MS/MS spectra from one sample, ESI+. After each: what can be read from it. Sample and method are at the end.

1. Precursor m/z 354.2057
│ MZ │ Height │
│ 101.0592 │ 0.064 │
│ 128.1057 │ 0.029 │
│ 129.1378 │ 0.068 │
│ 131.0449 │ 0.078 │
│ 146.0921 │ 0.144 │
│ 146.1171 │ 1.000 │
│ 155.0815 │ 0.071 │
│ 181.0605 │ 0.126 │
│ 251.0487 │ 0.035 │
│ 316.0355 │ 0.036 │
Candidate ion formulas, none certain: C14H32N3O5S+ 0.73; C22H28NO3+ 0.13. The first would be C14H31N3O5S as [M+H]+. If C14H32N3O5S+: peaks explained: 181.0605 C8H9N2O3+, 155.0815 C7H11N2O2+, 146.1171 C7H16NO2+, 146.0921 C5H12N3O2+, 131.0449 C4H7N2O3+, 129.1378 C7H17N2+, 101.0592 C5H9O2+. Eluted at 1.8 min.

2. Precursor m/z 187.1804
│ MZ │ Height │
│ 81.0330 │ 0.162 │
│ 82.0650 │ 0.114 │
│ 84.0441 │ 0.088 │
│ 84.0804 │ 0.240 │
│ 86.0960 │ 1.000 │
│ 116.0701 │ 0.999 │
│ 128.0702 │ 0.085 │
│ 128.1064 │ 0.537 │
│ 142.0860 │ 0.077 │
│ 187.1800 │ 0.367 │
Ion formula probably C10H23N2O+. (p = 0.71). Eluted at 1.8 min.
Fragment ions: 187.1800: C10H23N2O+ precursor; 128.1064: C7H14NO+; 86.0960: C5H12N+; 84.0804: C5H10N+; 84.0441: C4H6NO+; 82.0650: C5H8N+; 81.0330: C5H5O+

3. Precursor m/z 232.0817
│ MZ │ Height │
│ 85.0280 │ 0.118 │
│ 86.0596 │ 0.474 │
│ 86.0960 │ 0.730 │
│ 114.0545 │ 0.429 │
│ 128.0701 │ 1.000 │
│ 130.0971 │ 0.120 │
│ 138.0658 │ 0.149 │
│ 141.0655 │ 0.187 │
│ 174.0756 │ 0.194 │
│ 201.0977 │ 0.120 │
Ion formula probably C9H14NO6+. Likely class: Carboxylic acids and derivatives. (p = 0.70). Eluted at 1.8 min.
Fragment ions: 174.0756: C7H12NO4+; 128.0701: C6H10NO2+; 114.0545: C5H8NO2+; 86.0960: C5H12N+; 86.0596: C4H8NO+; 85.0280: C4H5O2+

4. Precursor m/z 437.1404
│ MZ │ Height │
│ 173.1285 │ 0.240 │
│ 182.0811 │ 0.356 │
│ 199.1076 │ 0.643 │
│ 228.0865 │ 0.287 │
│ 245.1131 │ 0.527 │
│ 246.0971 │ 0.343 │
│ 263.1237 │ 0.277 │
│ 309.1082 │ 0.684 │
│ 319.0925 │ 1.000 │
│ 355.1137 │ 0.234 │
Composition C16H25N2O12+; not identified further. Likely class: Carboxylic acids and derivatives. (p = 0.99). Eluted at 1.9 min.
Fragment ions: 263.1237: C10H19N2O6+; 246.0971: C10H16NO6+; 245.1131: C10H17N2O5+; 228.0865: C10H14NO5+; 199.1076: C9H15N2O3+; 182.0811: C9H12NO3+; 173.1285: C8H17N2O2+

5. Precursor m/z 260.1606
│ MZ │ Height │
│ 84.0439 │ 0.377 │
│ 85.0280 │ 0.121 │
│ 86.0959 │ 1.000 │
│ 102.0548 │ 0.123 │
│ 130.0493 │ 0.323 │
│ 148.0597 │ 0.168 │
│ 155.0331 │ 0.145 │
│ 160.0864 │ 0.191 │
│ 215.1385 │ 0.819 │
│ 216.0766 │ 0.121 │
Ion C11H22N3O4+, likely [M+H]+ of C11H21N3O4; structure open. Likely class: Carboxylic acids and derivatives. (p = 0.87). Eluted at 1.9 min.
Fragment ions: 215.1385: C10H19N2O3+; 160.0864: C9H10N3+; 148.0597: C5H10NO4+; 130.0493: C5H8NO3+; 102.0548: C4H8NO2+; 86.0959: C5H12N+; 85.0280: C4H5O2+; 84.0439: C4H6NO+
Possible structures for C11H21N3O4 [M+H]+ (probability): leucyl-glutamine, CC(C)CC(N)C(=O)NC(CCC(N)=O)C(=O)O 0.09; Isoleucyl-Gamma-glutamate, CCC(C)C(N)C(=O)NC(=O)CCC(N)C(=O)O 0.03; none of these 0.88

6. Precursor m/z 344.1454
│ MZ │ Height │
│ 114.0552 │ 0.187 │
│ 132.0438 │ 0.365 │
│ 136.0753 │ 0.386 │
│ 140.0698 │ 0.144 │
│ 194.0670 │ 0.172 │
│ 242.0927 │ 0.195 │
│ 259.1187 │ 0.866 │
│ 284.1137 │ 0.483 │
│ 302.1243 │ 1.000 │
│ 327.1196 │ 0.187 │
By mass alone: 140.0698 C7H10NO2+, 136.0753 C8H10NO+. Possible markers: 136.0753 (tyrosine immonium). Eluted at 1.9 min.

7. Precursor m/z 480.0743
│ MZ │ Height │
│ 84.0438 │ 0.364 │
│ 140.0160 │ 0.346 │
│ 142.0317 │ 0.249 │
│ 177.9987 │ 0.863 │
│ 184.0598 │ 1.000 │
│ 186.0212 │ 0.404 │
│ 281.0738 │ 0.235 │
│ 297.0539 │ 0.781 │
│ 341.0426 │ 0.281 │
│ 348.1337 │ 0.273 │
Candidate ion formulas, none certain: C16H22N3O10S2+ 0.56. If C16H22N3O10S2+: assigned ions: 341.0426 C13H13N2O7S+, 297.0539 C12H13N2O5S+, 186.0212 C7H8NO3S+, 184.0598 C8H10NO4+, 177.9987 C5H8NO2S2+, 142.0317 C6H8NOS+, 140.0160 C6H6NOS+, 84.0438 C4H6NO+. Eluted at 1.9 min.

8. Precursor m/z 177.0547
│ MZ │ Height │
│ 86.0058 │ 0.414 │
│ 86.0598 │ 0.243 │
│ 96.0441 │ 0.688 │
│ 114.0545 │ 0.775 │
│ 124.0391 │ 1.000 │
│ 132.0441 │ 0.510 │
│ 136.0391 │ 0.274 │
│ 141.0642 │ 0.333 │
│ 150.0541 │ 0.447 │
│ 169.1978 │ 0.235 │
Composition C10H9O3+; not identified further. May be an in-source fragment. Some main peaks are unassigned, so the spectrum may be mixed. Eluted at 2.0 min.

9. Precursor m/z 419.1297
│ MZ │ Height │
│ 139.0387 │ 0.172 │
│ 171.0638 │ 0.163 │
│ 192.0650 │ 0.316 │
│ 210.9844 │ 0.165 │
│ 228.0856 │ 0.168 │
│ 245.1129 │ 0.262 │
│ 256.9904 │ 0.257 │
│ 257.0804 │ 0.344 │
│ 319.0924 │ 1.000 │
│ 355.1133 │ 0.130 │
Precursor loses CH2O2 + H2O to 355.1133. By mass alone: 139.0387 C7H7O3+. Eluted at 2.0 min.

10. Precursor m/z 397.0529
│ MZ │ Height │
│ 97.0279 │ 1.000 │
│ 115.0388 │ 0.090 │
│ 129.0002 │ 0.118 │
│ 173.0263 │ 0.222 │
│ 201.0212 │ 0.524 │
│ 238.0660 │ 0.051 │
By mass alone: 115.0388 C5H7O3+, 97.0279 C5H5O2+. Candidate ion formulas, none certain: C16H17N2O6S2+ 0.14. Eluted at 2.0 min.

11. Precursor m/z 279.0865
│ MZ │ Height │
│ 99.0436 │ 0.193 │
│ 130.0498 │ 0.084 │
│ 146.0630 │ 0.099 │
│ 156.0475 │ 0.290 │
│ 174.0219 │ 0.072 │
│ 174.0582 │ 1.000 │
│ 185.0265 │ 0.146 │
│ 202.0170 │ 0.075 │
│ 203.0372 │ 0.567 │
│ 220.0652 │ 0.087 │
By mass alone: 130.0498 C5H8NO3+, 99.0436 C5H7O2+. Eluted at 2.1 min.

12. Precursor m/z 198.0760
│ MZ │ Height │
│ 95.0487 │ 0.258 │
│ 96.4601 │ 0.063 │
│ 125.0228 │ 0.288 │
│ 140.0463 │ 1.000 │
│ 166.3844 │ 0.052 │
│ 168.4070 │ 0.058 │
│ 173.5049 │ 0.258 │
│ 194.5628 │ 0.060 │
Composition C9H12NO4+; not identified further. Likely class: Phenols. (p = 1.00). Eluted at 2.2 min.
Fragment ions: 140.0463: C7H8O3+•; 125.0228: C6H5O3+; 95.0487: C6H7O+

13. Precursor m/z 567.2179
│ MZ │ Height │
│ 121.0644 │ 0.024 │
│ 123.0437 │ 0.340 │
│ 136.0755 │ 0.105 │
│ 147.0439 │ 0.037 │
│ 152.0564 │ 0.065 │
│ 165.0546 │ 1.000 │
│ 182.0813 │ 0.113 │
By mass alone: 136.0755 C8H10NO+, 123.0437 C7H7O2+. Eluted at 2.7 min.

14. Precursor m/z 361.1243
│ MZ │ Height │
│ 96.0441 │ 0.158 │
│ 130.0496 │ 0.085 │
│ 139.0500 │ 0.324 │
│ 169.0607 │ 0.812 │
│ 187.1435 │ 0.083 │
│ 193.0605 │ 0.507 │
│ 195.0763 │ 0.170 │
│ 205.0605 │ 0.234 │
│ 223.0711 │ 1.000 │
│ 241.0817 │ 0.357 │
Candidate ion formulas, none certain: C14H21N2O9+ 0.80. The first would be C14H20N2O9 as [M+H]+. If C14H21N2O9+: main product ions: 241.0817 C10H13N2O5+, 223.0711 C10H11N2O4+, 195.0763 C9H11N2O3+, 193.0605 C9H9N2O3+, 169.0607 C7H9N2O3+, 139.0500 C6H7N2O2+, 130.0496 C5H8NO3+, 96.0441 C5H6NO+. Eluted at 2.8 min.

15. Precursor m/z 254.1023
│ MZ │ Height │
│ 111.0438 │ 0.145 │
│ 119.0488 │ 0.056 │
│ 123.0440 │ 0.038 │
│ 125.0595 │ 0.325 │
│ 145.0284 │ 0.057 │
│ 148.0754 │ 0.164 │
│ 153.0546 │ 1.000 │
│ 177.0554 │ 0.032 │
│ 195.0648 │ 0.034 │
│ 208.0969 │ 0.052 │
Ion C12H16NO5+, likely [M+H]+ of C12H15NO5; structure open. (p = 0.90). Eluted at 2.9 min.
Fragment ions: 208.0969: C11H14NO3+; 153.0546: C8H9O3+; 148.0754: C9H10NO+; 145.0284: C9H5O2+; 125.0595: C7H9O2+; 119.0488: C8H7O+; 111.0438: C6H7O2+
Possible structures for C12H15NO5 [M+H]+ (probability): N-Acetylvanilalanine, COc1cc(CC(NC(C)=O)C(=O)O)ccc1O 0.35; 2-acetamido-3-(3-hydroxy-4-methoxyphenyl)propanoic acid, COc1ccc(CC(NC(C)=O)C(=O)O)cc1O 0.03; none of these 0.62

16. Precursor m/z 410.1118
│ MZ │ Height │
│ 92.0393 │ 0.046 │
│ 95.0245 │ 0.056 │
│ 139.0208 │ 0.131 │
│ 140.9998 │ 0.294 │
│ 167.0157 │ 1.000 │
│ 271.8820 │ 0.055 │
Candidate ion formulas, none certain: C15H24NO10S+ 0.81. If C15H24NO10S+: main product ions: 167.0157 C8H7O2S+, 140.9998 C6H5O2S+, 139.0208 C7H7OS+. Eluted at 3.2 min.

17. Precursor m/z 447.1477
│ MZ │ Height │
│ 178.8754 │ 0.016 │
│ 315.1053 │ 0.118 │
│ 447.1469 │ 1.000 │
Ion formula probably C17H28NaO12+. This scan alone may not settle the call. Eluted at 3.5 min.

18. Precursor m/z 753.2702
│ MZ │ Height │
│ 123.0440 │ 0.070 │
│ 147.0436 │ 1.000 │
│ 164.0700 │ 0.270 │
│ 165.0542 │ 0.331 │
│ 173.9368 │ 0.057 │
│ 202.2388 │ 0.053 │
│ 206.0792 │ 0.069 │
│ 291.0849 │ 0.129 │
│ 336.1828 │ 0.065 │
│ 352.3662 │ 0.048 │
Ion formula probably C34H45N2O17+. (p = 0.52). Eluted at 5.4 min.
Fragment ions: 291.0849: C15H15O6+; 165.0542: C9H9O3+; 164.0700: C9H10NO2+; 147.0436: C9H7O2+; 123.0440: C7H7O2+
Possible structures for C34H41NO17 [M+NH4]+ (probability): Epilucumin 4''-p(beta-primeverosyloxy)-(E)cinnamate, N#CC(OC1OC(COC2OCC(OC(=O)C=Cc3ccc(OC4OC(CO)C(O)C(O)C4O)cc3)C(O)C2O)C(O)C(O)C1O)c1ccccc1 0.16; none of these 0.84

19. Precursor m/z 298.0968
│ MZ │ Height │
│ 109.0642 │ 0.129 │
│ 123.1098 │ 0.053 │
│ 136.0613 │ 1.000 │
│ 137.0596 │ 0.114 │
Tentatively 5'-methylthioadenosine, CSCC1OC(n2cnc3c(N)ncnc32)C(O)C1O or a related isomer (C11H15N5O3S, [M+H]+). (p = 0.52). Eluted at 5.5 min.
Fragment ions: 137.0596: C8H9O2+; 136.0613: C5H6N5+; 109.0642: C7H9O+
Possible structures for C11H15N5O3S [M+H]+ (probability): 5'-methylthioadenosine, CSCC1OC(n2cnc3c(N)ncnc32)C(O)C1O 0.36; CSC1C(O)C(CO)OC1n1cnc2c(N)ncnc21 0.04; none of these 0.60

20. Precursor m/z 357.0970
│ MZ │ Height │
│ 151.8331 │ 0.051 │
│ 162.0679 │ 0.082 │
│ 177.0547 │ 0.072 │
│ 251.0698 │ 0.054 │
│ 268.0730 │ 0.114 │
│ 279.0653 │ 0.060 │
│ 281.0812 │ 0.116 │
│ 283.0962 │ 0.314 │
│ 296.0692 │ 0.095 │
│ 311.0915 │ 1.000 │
Composition C19H17O7+; not identified further. Eluted at 5.5 min.

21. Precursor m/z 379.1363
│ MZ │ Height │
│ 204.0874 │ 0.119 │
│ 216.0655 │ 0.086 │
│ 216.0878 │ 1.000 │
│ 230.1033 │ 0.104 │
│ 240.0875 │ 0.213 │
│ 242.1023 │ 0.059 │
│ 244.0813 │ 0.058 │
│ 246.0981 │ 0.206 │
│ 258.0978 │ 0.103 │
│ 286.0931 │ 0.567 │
Ion C15H19N6O6+, likely [M+H]+ of C15H18N6O6; structure open. (p = 0.90). Eluted at 5.9 min.
Fragment ions: 286.0931: C13H12N5O3+; 258.0978: C12H12N5O2+; 246.0981: C11H12N5O2+; 240.0875: C12H10N5O+; 230.1033: C11H12N5O+; 216.0878: C10H10N5O+; 216.0655: C12H10NO3+; 204.0874: C9H10N5O+
Possible structures for C15H18N6O6 [M+H]+ (probability): COC(=O)NC(C(=O)O)C(O)Cc1c(C)nc2n(C)c3nc[nH]c3c(=O)n12 (in silico) 0.22; none of these 0.78

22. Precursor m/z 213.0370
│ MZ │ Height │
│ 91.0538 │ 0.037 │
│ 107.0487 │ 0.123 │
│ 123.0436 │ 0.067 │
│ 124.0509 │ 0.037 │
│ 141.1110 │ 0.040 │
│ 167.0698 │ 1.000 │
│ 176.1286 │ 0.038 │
By mass alone: 123.0436 C7H7O2+, 107.0487 C7H7O+. Eluted at 5.9 min.

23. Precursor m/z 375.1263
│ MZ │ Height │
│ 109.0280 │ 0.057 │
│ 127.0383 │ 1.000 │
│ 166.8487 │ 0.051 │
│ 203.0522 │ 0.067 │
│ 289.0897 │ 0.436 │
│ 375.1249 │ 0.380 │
Ion C14H24NaO10+, likely [M+Na]+ of C14H24O10; structure open. (p = 0.84). Eluted at 6.2 min.
Fragment ions: 375.1249: C14H24NaO10+ precursor; 203.0522: C6H12NaO6+; 127.0383: C6H7O3+; 109.0280: C6H5O2+

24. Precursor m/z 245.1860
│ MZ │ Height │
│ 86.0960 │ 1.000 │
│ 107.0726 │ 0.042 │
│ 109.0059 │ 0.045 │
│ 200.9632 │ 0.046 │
Ion C12H25N2O3+, likely [M+H]+ of C12H24N2O3; structure open. (p = 0.85). Eluted at 6.6 min.
Fragment ions: 86.0960: C5H12N+
Possible structures for C12H24N2O3 [M+H]+ (probability): Leucylleucine, CC(C)CC(N)C(=O)NC(CC(C)C)C(=O)O 0.09; CCN(CC)CCC(=O)NC(C(=O)O)C(C)C (in silico) 0.05; H-Leu-Ile-OH, CCC(C)C(NC(=O)C(N)CC(C)C)C(=O)O 0.03; none of these 0.83

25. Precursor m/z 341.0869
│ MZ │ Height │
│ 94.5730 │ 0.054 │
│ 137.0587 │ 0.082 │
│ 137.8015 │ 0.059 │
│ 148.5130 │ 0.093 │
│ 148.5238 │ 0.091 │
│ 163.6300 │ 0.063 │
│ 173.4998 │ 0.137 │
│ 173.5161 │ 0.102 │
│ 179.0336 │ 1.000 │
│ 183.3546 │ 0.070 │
Tentatively Esculin, O=c1ccc2cc(OC3OC(CO)C(O)C(O)C3O)c(O)cc2o1 or a related isomer (C15H16O9, [M+H]+). (p = 0.56). Eluted at 6.8 min.
Fragment ions: 179.0336: C9H7O4+; 137.0587: C8H9O2+
Possible structures for C15H16O9 [M+H]+ (probability): Esculin, O=c1ccc2cc(OC3OC(CO)C(O)C(O)C3O)c(O)cc2o1 0.22; none of these 0.78

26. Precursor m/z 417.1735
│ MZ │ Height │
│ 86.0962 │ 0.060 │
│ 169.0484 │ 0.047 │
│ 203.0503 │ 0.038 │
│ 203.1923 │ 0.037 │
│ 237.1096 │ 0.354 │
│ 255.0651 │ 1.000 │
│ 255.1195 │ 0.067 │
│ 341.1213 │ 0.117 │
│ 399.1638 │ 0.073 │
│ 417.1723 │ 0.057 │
Precursor loses C6H12O6 to 237.1096. By mass alone: 86.0962 C5H12N+. Eluted at 6.9 min.

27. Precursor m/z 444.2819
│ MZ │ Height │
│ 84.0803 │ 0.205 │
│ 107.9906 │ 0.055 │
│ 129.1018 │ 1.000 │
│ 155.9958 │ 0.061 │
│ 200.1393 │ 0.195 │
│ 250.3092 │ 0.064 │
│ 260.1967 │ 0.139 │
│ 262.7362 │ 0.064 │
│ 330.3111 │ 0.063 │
Ion formula probably C20H38N5O6+. (p = 0.63). Eluted at 7.0 min.
Fragment ions: 260.1967: C12H26N3O3+; 200.1393: C9H18N3O2+; 129.1018: C6H13N2O+; 84.0803: C5H10N+

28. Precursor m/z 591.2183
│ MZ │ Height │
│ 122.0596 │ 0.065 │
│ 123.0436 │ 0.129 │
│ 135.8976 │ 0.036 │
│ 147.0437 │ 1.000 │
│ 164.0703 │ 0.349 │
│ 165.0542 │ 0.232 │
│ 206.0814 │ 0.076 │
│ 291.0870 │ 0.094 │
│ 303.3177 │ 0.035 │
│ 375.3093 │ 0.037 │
By mass alone: 123.0436 C7H7O2+, 122.0596 C7H8NO+. Eluted at 7.1 min.

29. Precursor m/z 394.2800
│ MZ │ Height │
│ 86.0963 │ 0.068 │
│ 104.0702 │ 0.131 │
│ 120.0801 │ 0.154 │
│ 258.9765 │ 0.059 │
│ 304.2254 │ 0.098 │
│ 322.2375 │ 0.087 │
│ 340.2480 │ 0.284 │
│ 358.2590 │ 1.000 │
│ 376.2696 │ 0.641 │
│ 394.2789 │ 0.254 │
Ion C19H40NO7+, likely [M+H]+ of C19H39NO7; structure open. Eluted at 7.2 min.

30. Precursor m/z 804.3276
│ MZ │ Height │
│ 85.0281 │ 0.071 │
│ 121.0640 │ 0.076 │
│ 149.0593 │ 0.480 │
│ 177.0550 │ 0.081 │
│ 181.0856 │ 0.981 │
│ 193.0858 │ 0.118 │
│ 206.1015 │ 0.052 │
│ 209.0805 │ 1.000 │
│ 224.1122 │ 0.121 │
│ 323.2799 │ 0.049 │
By mass alone: 121.0640 C8H9O+, 85.0281 C4H5O2+. Eluted at 7.3 min.

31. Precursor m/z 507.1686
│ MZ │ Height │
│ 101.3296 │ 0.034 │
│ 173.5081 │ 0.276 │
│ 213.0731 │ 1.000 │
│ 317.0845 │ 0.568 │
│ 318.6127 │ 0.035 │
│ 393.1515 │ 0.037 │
Ion formula probably C19H32NaO14+. This scan alone may not settle the call. (p = 0.70). Eluted at 7.4 min.
Fragment ions: 213.0731: C8H14NaO5+

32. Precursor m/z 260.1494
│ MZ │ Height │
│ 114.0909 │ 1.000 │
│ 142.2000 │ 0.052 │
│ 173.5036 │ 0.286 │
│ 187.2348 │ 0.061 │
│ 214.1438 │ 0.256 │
Ion C12H22NO5+, likely [M+H]+ of C12H21NO5; structure open. Likely class: Carboxylic acids and derivatives. (p = 0.88). Eluted at 8.0 min.
Fragment ions: 214.1438: C11H20NO3+; 114.0909: C6H12NO+

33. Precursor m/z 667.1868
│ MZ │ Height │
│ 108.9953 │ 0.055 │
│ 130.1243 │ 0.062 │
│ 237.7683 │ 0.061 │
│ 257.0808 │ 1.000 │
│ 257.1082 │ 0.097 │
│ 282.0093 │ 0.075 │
Ion formula probably C30H35O17+. (p = 0.51). Eluted at 8.0 min.
Fragment ions: 257.0808: C15H13O4+

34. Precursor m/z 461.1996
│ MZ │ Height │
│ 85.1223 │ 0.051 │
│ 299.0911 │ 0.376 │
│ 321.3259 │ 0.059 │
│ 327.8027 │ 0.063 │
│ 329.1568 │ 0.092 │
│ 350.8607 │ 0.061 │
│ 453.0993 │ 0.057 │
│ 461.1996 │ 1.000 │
Precursor loses C5H8O4 to 329.1568. Candidate ion formulas, none certain: C25H33O6S+ 0.16. Eluted at 8.1 min.

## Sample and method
Source: Sorghum bicolor
MS platform: Orbitrap Fusion
Preparation in this study: Roots ground under dry ice, methanol-chloroform-water extraction, polar phase concentrated 5x; Acquity HSS T3 UPLC, water/acetonitrile with formic acid, Orbitrap Fusion, positive ESI, data-dependent HCD MS2.
Material: root
Method: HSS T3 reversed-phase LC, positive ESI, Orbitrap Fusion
Strain: accession PI56
Dataset: Sorghum Root Metabolomics
